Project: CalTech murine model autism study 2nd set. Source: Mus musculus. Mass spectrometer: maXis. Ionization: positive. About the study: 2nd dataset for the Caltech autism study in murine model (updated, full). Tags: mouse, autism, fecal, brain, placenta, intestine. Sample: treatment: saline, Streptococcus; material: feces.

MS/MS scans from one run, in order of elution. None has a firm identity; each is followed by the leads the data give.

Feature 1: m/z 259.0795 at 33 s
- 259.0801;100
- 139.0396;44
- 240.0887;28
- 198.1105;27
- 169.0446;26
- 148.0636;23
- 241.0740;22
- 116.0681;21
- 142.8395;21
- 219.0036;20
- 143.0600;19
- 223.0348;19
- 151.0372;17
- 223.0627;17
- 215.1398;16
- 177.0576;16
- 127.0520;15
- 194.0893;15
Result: No confident match or formula.

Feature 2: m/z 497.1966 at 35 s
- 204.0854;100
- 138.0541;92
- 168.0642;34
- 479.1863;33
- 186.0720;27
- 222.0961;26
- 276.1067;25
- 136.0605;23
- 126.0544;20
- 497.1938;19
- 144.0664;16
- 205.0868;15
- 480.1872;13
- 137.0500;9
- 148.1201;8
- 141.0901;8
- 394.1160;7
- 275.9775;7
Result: Mass differences fit H2O to 479.1863. Fragment formulas: 479.1863 C19H31N2O12+, 204.0854 C8H14NO5+, 168.0642 C8H10NO3+, 138.0541 C7H8NO2+. Tentatively (NAG)(NAM)-None, CC(=O)NC1C(OC2C(CO)OC(O)C(NC(C)=O)C2OC(C)C(=O)O)OC(CO)C(O)C1O or a related isomer (C19H32N2O13, [M+H]+). Class: Organooxygen compounds. (p = 0.55).
Chance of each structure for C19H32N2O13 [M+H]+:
- (NAG)(NAM)-None, CC(=O)NC1C(OC2C(CO)OC(O)C(NC(C)=O)C2OC(C)C(=O)O)OC(CO)C(O)C1O: 22%
- beta-MurNAc-(1->4)-GlcpNAc, CC(=O)NC1C(O)OC(CO)C(OC2OC(CO)C(O)C(OC(C)C(=O)O)C2NC(C)=O)C1O: 19%
- CC(=O)NC(C=O)C(OC(=O)C(C)OC1C(O)C(CO)OC(O)C1NC(C)=O)C(O)C(O)CO: 3%
- something else: 56%

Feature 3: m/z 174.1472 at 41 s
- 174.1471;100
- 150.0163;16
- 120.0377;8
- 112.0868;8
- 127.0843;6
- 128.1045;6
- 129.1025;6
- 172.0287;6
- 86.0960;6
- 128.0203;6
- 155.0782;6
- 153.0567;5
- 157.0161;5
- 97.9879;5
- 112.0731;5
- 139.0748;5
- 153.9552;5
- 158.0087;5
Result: Mass differences fit C2H6O to 128.1045. Low-mass fragments fit 86.0960 C5H12N+. Often a marker: 86.0960 (leucine or isoleucine immonium); isomers are possible.

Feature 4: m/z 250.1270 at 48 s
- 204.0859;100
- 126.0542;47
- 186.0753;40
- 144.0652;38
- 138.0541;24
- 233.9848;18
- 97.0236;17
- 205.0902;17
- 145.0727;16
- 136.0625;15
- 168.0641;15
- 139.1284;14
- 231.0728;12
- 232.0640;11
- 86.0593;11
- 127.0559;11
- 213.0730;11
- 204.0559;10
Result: Mass differences fit C2H6O to 204.0859. C10H20NO6+; most likely C10H19NO6 as [M+H]+. No structure assigned. This scan alone may not settle the call. (p = 0.75).
Chance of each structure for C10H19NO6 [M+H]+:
- CCOC1OC(CO)C(O)C(O)C1NC(C)=O: 43%
- something else: 57%

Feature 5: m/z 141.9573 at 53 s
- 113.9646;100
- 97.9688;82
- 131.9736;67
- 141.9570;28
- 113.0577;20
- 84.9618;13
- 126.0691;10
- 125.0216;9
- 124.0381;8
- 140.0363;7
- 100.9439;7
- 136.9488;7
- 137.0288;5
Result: Likely inorganic or metal-containing ion. (p = 0.80)

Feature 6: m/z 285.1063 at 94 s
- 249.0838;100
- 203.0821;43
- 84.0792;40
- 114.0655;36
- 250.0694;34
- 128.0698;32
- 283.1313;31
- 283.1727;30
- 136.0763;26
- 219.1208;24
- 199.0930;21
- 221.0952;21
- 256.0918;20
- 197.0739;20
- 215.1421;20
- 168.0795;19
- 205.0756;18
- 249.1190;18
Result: Mass differences fit H2O + NH3 to 250.0694, 2 H2O to 249.0838. Low-mass fragments fit 128.0698 C6H10NO2+, 114.0655 C4H8N3O+.

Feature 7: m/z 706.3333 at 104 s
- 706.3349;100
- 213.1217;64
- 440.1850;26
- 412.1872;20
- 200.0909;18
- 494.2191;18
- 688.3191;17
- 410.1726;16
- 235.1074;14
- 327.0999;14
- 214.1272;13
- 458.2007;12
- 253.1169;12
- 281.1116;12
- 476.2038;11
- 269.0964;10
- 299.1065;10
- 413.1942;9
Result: Mass differences fit H2O to 688.3191.

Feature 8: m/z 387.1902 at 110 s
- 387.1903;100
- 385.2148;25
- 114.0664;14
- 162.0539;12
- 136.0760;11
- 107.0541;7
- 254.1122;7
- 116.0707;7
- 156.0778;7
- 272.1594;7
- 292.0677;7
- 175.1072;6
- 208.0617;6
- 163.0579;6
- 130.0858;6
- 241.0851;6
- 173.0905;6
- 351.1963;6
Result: Low-mass fragments fit 173.0905 C7H13N2O3+, 130.0858 C6H12NO2+, 116.0707 C5H10NO2+.

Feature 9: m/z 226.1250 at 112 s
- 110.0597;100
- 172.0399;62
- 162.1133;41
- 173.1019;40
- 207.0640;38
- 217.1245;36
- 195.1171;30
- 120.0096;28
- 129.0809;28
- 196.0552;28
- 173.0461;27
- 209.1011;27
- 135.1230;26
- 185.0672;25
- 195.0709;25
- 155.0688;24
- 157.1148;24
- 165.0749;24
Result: Low-mass fragments fit 173.1019 C6H13N4O2+, 110.0597 C6H8NO+.

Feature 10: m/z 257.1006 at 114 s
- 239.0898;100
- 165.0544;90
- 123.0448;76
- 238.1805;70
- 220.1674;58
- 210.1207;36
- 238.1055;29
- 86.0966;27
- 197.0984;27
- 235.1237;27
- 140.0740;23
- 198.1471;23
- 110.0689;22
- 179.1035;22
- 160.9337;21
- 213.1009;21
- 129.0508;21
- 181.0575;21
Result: Mass differences fit H2O to 239.0898. Low-mass fragments fit 86.0966 C5H12N+. Often a marker: 86.0966 (leucine or isoleucine immonium); isomers are possible.

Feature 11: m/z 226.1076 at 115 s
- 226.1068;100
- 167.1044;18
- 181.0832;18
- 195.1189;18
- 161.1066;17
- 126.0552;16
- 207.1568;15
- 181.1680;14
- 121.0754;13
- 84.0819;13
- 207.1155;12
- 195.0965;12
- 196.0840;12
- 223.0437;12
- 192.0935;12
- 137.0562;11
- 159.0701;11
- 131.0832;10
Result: Ion formula probably C11H16NO4+. This scan alone may not settle the call.

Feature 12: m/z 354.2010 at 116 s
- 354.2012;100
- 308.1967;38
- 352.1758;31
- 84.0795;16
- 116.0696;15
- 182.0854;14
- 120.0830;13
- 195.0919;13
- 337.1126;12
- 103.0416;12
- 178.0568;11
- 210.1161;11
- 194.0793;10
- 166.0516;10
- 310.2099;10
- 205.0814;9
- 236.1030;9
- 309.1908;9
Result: Mass differences fit CO2 to 310.2099. Low-mass fragments fit 116.0696 C5H10NO2+.

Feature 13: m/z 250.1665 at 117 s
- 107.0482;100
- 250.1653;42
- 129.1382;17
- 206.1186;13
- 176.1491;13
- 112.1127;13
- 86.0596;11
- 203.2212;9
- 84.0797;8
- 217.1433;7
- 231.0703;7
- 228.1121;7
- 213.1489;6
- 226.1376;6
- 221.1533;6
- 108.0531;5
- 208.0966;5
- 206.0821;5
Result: Low-mass fragments fit 129.1382 C7H17N2+, 86.0596 C4H8NO+, 84.0797 C5H10N+.

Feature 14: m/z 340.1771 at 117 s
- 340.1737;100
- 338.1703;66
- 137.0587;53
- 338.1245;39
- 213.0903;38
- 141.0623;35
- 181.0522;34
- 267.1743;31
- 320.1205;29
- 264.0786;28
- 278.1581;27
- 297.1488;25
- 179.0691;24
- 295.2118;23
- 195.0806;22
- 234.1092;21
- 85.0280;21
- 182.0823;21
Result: Low-mass fragments fit 85.0280 C4H5O2+.

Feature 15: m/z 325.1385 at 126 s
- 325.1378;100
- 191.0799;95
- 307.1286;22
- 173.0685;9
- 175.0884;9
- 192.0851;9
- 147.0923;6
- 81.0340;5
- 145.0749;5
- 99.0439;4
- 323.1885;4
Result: C15H21N2O6+; most likely C15H20N2O6 as [M+H]+. No structure assigned. This scan alone may not settle the call. (p = 0.75).
Chance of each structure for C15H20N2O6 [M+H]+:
- Quinoxalinedione + 2Methyl +, Cc1cc2[nH]c(=O)c(=O)n(CC(O)C(O)C(O)CO)c2cc1C: 29%
- Cc1cc2[nH]c(=O)c(=O)n(C(O)C(O)C(O)CCO)c2cc1C (in silico): 7%
- something else: 64%
